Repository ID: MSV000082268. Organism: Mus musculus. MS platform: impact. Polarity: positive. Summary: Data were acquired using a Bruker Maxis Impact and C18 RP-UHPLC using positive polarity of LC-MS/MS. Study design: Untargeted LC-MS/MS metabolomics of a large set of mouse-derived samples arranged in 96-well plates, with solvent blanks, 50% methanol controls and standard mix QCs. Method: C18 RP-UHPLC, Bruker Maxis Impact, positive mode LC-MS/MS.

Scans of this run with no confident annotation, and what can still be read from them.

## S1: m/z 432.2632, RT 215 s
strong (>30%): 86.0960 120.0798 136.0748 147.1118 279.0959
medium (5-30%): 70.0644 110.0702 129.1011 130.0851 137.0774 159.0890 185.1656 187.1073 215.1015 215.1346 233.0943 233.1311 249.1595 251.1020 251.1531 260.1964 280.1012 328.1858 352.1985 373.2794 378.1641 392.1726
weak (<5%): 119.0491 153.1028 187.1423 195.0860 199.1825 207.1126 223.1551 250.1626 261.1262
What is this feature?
Fragments with one fitting formula: 147.1118 C6H15N2O2+, 110.0702 C5H8N3+, 86.0960 C5H12N+, 70.0644 C4H8N+. Often a marker: 110.0702 (histidine immonium), 86.0960 (leucine or isoleucine immonium); isomers are possible.

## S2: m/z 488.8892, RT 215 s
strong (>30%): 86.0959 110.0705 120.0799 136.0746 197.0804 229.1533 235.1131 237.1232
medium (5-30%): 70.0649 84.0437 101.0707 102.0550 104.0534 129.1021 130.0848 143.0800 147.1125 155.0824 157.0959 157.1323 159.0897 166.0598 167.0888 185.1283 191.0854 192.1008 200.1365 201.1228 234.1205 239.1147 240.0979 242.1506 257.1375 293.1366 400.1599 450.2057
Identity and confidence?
Fragments with one fitting formula: 147.1125 C6H15N2O2+, 129.1021 C6H13N2O+, 110.0705 C5H8N3+, 102.0550 C4H8NO2+, 101.0707 C4H9N2O+, 86.0959 C5H12N+, 84.0437 C4H6NO+, 70.0649 C4H8N+. Often a marker: 110.0705 (histidine immonium), 86.0959 (leucine or isoleucine immonium), 84.0437 (glutamate or glutamine fragment); isomers are possible.

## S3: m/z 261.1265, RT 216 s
strong (>30%): 116.0154 [C4H6NOS+] 116.0522 [C5H10NS+] 141.0730 [C8H13S+] 158.0991 [C8H16NS+]
medium (5-30%): 58.9951 [C2H3S+] 85.0110 [C4H5S+] 86.9897 [C3H3OS+] 88.0220 [C3H6NS+] 98.0974 99.0241 100.1110 [C6H14N+] 112.1116 [C7H14N+] 124.1113 [C8H14N+] 159.1009 159.1217 160.0945 244.0963
weak (<5%): 73.0113 79.0536 [C6H7+] 81.0705 [C6H9+] 115.0555 117.0560 144.0070 145.0582 261.1242 [precursor]
Best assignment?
[M+H]+ of C11H20N2O3S; probably 2-[(2-pentyl-1,3-thiazolidine-4-carbonyl)amino]acetic acid, CCCCCC1NC(C(=O)NCC(=O)O)CS1 or a near isomer. Estimated probability 0.76.
Candidates for C11H20N2O3S [M+H]+, with the chance of each: 2-[(2-pentyl-1,3-thiazolidine-4-carbonyl)amino]acetic acid, CCCCCC1NC(C(=O)NCC(=O)O)CS1, p=76%; not listed, p=24%

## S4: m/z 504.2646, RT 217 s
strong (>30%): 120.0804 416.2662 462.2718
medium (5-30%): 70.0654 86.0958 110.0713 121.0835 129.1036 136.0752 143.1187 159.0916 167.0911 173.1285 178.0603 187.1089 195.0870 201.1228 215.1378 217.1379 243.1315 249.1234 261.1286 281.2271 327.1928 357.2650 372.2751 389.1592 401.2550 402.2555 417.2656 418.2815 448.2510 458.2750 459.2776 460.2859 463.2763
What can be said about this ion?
Fragments with one fitting formula: 136.0752 C8H10NO+, 86.0958 C5H12N+, 70.0654 C4H8N+. Often a marker: 136.0752 (tyrosine immonium); isomers are possible.

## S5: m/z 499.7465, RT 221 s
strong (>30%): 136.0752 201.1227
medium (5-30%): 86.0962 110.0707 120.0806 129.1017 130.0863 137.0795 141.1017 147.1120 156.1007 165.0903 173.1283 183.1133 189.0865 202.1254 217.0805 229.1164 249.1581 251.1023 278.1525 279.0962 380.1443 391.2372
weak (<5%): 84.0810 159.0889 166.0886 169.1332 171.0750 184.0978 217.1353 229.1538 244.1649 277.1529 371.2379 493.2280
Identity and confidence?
Fragments with one fitting formula: 147.1120 C6H15N2O2+, 141.1017 C7H13N2O+, 136.0752 C8H10NO+, 130.0863 C6H12NO2+, 129.1017 C6H13N2O+, 110.0707 C5H8N3+, 86.0962 C5H12N+. Often a marker: 136.0752 (tyrosine immonium), 86.0962 (leucine or isoleucine immonium); isomers are possible.

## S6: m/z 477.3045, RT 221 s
strong (>30%): 86.0960 [C5H12N+] 155.0807 [C7H11N2O2+] 199.1798 [C11H23N2O+] 227.1746 [C12H23N2O2+] 284.1239 [C12H18N3O5+] 397.2065
medium (5-30%): 120.0797 127.0865 [C6H11N2O+] 129.1012 [C6H13N2O+] 130.0854 [C6H12NO2+] 147.1123 [C6H15N2O2+] 187.0697 [C7H11N2O4+] 200.1830 211.1436 [C11H19N2O2+] 215.1390 218.1492 [C9H20N3O3+] 228.1780 243.1331 [C11H19N2O4+] 256.1279 [C11H18N3O4+] 285.1263 300.1536 [C13H22N3O5+] 307.6798 308.1787 331.2332 [C15H31N4O4+] 369.2124 [C17H29N4O5+] 398.2112 440.2489 468.2440
weak (<5%): 70.0648 102.0535 156.0840 200.1379 207.1127 [C11H15N2O2+] 257.1327 268.1651 [C13H22N3O3+] 460.2781
What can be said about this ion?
Likely formula C25H40N4O5 ([M+H]+, ion C25H41N4O5+). This scan alone may not settle the call. Estimated probability 0.77.
Candidates for C25H40N4O5 [M+H]+, with the chance of each: CC(C)CC(N)C(=O)NC(C(=O)NC(C(=O)NC(Cc1ccccc1)C(=O)O)C(C)C)C(C)C (in silico), p=7%; CCC(C)C(N)C(=O)NC(C(=O)NC(C(=O)NC(Cc1ccccc1)C(=O)O)C(C)C)C(C)C (in silico), p=3%; not listed, p=90%

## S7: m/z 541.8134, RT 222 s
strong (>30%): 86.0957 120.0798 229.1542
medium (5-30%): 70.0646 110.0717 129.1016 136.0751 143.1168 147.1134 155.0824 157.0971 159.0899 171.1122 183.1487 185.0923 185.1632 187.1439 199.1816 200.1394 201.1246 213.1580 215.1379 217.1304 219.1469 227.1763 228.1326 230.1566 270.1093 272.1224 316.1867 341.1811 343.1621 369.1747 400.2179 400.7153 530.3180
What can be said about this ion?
Fragments with one fitting formula: 171.1122 C8H15N2O2+, 136.0751 C8H10NO+, 129.1016 C6H13N2O+, 86.0957 C5H12N+, 70.0646 C4H8N+. Often a marker: 136.0751 (tyrosine immonium), 86.0957 (leucine or isoleucine immonium), 70.0646 (proline immonium); isomers are possible.

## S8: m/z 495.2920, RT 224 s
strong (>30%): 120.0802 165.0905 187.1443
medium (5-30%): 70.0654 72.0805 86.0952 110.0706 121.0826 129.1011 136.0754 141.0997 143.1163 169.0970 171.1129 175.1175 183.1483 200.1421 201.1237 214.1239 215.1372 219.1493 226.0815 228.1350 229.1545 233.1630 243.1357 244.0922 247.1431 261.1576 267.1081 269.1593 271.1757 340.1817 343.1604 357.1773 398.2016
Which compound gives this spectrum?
Fragments with one fitting formula: 165.0905 C10H13O2+, 136.0754 C8H10NO+, 110.0706 C5H8N3+, 72.0805 C4H10N+, 70.0654 C4H8N+. Often a marker: 136.0754 (tyrosine immonium), 110.0706 (histidine immonium); isomers are possible.

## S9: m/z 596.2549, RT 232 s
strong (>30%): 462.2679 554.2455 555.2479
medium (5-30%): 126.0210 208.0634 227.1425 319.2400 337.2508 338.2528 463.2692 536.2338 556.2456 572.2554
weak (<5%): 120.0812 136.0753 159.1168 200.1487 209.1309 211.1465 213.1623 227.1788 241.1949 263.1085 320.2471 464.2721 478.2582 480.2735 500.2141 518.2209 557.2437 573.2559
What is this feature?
Likely formula C26H45NO10S2 ([M+H]+, ion C26H46NO10S2+).

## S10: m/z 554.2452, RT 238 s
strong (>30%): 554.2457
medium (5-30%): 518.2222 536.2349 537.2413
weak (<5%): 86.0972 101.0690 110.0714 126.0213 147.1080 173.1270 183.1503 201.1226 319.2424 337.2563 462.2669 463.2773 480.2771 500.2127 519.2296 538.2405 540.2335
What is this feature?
Mass differences fit H2O to 536.2349, 2 H2O to 518.2222.

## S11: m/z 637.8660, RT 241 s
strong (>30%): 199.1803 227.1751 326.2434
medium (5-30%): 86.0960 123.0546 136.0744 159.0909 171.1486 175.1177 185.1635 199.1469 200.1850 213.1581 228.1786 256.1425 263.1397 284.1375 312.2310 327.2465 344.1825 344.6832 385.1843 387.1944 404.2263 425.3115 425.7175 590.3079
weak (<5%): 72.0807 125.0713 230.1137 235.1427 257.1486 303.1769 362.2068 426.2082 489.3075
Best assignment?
Fragments with one fitting formula: 171.1486 C9H19N2O+, 159.0909 C10H11N2+, 123.0546 C6H7N2O+, 86.0960 C5H12N+. Often a marker: 86.0960 (leucine or isoleucine immonium); isomers are possible.

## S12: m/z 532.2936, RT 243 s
strong (>30%): 126.0212 [C2H8NO3S+] 148.0023 335.2365 [C24H31O+] 353.2473 [C24H33O2+] 411.2498 460.2510 [C26H38NO4S+ loss of H8O4] 478.2612 [C26H40NO5S+ loss of 3 H2O]
medium (5-30%): 185.1314 [C14H17+] 197.1298 199.1463 [C15H19+] 208.0629 [C7H14NO4S+] 211.1444 227.1423 [C16H19O+] 241.1575 [C17H21O+] 253.1578 [C18H21O+] 253.1938 [C19H25+] 293.2255 307.2412 [C23H31+] 317.2248 [C24H29+] 325.2514 [C23H33O+] 336.2408 337.2499 [C24H33O+] 354.2499 371.2578 [C24H35O3+] 372.2611 393.2412 412.2526 461.2536 462.2507 [C22H40NO7S+ loss of C4H6O] 479.2637 480.2602 [C22H42NO8S+ loss of C4H4] 496.2714 [C26H42NO6S+ loss of 2 H2O] 497.2740 500.2376 516.2068 518.2545
Identity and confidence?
Ion formula probably C26H46NO8S+. Estimated probability 0.57.

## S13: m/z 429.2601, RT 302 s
strong (>30%): 429.2601 [precursor]
medium (5-30%): 165.0901 [C10H13O2+] 255.2137 413.2965
weak (<5%): 95.0868 119.0879 123.0826 133.1018 147.1122 159.1144 161.1309 [C12H17+] 173.0766 [C6H14NaO4+] 187.1465 [C14H19+] 411.2481 [C24H36NaO4+ loss of H2O]
Which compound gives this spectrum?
Ion formula probably C24H38NaO5+. Estimated probability 0.66.

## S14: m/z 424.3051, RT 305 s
strong (>30%): 353.2464 [C24H33O2+ loss of H9NO3] 371.2579 [C24H35O3+ loss of 2 H2O + NH3]
medium (5-30%): 109.1028 147.1169 [C11H15+] 211.1446 243.1361 245.1521 253.1904 271.1702 299.2027 317.2282 335.2367 [C24H31O+ loss of H11NO4] 354.2485 355.2599 372.2579
weak (<5%): 107.0842 133.0999 [C10H13+] 143.0835 145.1007 [C11H13+] 149.0945 157.0997 [C12H13+] 159.1176 181.1204 184.1242 200.1523 213.1631 225.1676 227.1431 235.1452 237.1612 252.1867 259.1703 285.1837 311.1981 [C21H27O2+] 336.2385 409.2043
Identity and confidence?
Ion formula probably C24H42NO5+. This scan alone may not settle the call. Estimated probability 0.74.

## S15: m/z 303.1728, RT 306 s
strong (>30%): 142.1584 [C9H20N+] 200.1459 [C11H22NS+]
medium (5-30%): 87.0251 [C4H7S+] 116.0159 [C4H6NOS+] 116.0521 [C5H10NS+] 140.1412 154.1592 [C10H20N+] 162.0215 [C5H8NO3S+] 166.1573 [C11H20N+] 183.1200 [C11H19S+] 201.1497 303.1720 [precursor]
weak (<5%): 58.9950 69.0701 83.0852 [C6H11+] 86.9891 [C3H3OS+] 88.0201 95.0840 98.0951 99.0247 101.0433 107.0844 112.0356 117.0200 119.0827 121.1010 123.1162 130.0466 131.0437 144.0098 152.1388 177.0326 202.1434 286.1453 [C14H24NO3S+ loss of NH3]
What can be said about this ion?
[M+H]+ of C14H26N2O3S; probably 2-[(2-octyl-1,3-thiazolidine-4-carbonyl)amino]acetic acid, CCCCCCCCC1NC(C(=O)NCC(=O)O)CS1 or a near isomer. Likely class: Carboxylic acids and derivatives. Estimated probability 0.70.
Candidates for C14H26N2O3S [M+H]+, with the chance of each: 2-[(2-octyl-1,3-thiazolidine-4-carbonyl)amino]acetic acid, CCCCCCCCC1NC(C(=O)NCC(=O)O)CS1, p=70%; not listed, p=30%

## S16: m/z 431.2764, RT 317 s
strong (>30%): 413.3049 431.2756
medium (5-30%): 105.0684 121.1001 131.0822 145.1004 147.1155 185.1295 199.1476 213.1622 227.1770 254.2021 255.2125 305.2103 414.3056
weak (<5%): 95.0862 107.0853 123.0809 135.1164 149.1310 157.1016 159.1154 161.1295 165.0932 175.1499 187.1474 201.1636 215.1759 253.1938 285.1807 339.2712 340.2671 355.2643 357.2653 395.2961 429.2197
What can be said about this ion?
Ion formula probably C24H40NaO5+.
